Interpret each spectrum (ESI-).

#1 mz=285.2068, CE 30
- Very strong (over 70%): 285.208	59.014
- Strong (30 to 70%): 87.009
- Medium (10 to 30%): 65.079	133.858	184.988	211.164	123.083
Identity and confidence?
Ion formula probably C16H29O4-. The spectrum may be mixed. Retention time: 17.0 min.

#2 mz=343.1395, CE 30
- Very strong (over 70%): 59.014 [C2H3O2-]
- Strong (30 to 70%): 87.009 [C3H3O3-]	113.061 [C6H9O2-]
- Medium (10 to 30%): 268.202	86.887	67.057	242.887	73.030 [C3H5O2-]
Annotation?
Ion formula probably C16H23O8-. The spectrum may be mixed. Retention time: 17.0 min.

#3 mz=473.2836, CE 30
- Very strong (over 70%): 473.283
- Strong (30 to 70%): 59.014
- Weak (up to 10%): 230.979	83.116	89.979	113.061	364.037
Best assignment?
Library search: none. Formula: undetermined. The spectrum may be mixed. Retention time: 17.0 min.

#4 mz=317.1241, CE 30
- Very strong (over 70%): 59.014 [C2H3O2-]
- Strong (30 to 70%): 99.045 [C5H7O2-]	57.034 [C3H5O-]
- Medium (10 to 30%): 87.009 [C3H3O3-]	160.824	257.138	113.062	178.790
Best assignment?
Ion formula probably C14H21O8-. The spectrum may be mixed. Retention time: 17.0 min.

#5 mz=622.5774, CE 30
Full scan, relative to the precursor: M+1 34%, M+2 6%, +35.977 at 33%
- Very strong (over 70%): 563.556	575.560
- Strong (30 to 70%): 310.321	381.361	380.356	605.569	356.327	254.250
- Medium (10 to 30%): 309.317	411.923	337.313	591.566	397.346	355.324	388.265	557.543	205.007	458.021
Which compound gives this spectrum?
Ion formula probably C39H76NO4-. Retention time: 17.0 min.

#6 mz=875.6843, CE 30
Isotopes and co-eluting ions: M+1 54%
- Very strong (over 70%): 801.648 [C45H90N2O7P-]
- Strong (30 to 70%): 168.043 [C4H11NO4P-]
- Medium (10 to 30%): 802.649	295.264 [C19H35O2-]	297.279
- Weak (up to 10%): 298.284	296.269
What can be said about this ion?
Probably SM 41:1;O3, C46H93N2O7P, as [M+CH3COO]-. Retention time: 17.0 min.

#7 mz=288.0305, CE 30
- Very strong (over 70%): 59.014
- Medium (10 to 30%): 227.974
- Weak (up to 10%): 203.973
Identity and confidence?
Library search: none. Candidate ion formulas, none certain: C11H12Cl2N3O2- (score 0.08, explains 81%). The spectrum may be mixed. Retention time: 17.0 min.

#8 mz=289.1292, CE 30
- Very strong (over 70%): 59.014 [C2H3O2-]
- Medium (10 to 30%): 228.976	204.974
- Weak (up to 10%): 60.017	289.131 [C13H21O7- (precursor)]	97.066 [C6H9O-]	133.010	203.975
Identity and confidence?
Ion formula C13H21O7-; adduct and structure open. A better scan would help confirm this. The spectrum may be mixed. Retention time: 17.0 min.

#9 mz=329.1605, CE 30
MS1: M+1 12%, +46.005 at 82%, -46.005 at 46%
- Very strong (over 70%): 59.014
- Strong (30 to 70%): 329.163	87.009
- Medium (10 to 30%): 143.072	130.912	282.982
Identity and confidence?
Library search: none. Candidate ion formulas, none certain: C16H25O7- (score 0.88, explains 70%). Under C16H25O7-: assigned ions: 143.072 C7H11O3-, 87.009 C3H3O3-, 59.014 C2H3O2-. Retention time: 17.0 min.

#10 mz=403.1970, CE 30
- Very strong (over 70%): 59.014 [C2H3O2-]
- Medium (10 to 30%): 57.035 [C3H5O-]	111.023	113.061 [C6H9O2-]
What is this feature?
Ion formula probably C19H31O9-. The spectrum may be mixed. Retention time: 17.0 min.

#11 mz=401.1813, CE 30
- Very strong (over 70%): 59.014 [C2H3O2-]
- Medium (10 to 30%): 58.015	149.933	91.905
Which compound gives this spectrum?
Ion formula probably C19H29O9-. The spectrum may be mixed. Retention time: 17.0 min.

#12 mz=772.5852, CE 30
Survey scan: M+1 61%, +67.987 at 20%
- Very strong (over 70%): 140.012 [C2H7NO4P-]
- Weak (up to 10%): 85.958	267.233 [C17H31O2-]	310.284	309.280 [C20H37O2-]	295.265 [C19H35O2-]
Identity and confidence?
Probably PE 38:1, C43H84NO8P, as [M-H]-. Retention time: 17.0 min.

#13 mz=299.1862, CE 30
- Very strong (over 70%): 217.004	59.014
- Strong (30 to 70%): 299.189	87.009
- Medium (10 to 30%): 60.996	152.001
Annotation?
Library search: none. Formula: undetermined. The spectrum may be mixed. Retention time: 17.0 min.

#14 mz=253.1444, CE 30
- Very strong (over 70%): 209.155 [C13H21O2-]
- Medium (10 to 30%): 131.025	130.941
Which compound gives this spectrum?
Ion C14H21O4-, likely [M-H]- of C14H22O4; structure open. The spectrum may be mixed. Retention time: 17.0 min.
Candidates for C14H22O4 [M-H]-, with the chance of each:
26% C=C1C(=O)OC(CCCCCCCC)C1C(=O)O
74% other

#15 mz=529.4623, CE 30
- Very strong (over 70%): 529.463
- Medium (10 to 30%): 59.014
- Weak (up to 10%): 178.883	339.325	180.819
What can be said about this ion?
Ion formula probably C35H61O3-. A better scan would help confirm this. The spectrum may be mixed. Retention time: 17.0 min.

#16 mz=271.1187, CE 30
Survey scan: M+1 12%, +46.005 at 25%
- Very strong (over 70%): 271.120 [C13H19O6- (precursor)]
- Strong (30 to 70%): 87.009 [C3H3O3-]
- Medium (10 to 30%): 160.059	183.103 [C10H15O3-]	178.160
What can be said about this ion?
Ion formula probably C13H19O6-. Retention time: 17.0 min.

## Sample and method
Sample origin: Caenorhabditis elegans
Mass spectrometer: Thermo Orbitrap ID-X Tribrid
Study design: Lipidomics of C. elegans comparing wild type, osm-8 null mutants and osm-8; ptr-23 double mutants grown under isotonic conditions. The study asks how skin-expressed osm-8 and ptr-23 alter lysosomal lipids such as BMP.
Sample metadata: genotype: wild type; time: day 1 adult; material: whole worms (day 1 adults); method: negative mode lipidomics, C18; medium: NGM plates with OP50, 51 mM NaCl
Project: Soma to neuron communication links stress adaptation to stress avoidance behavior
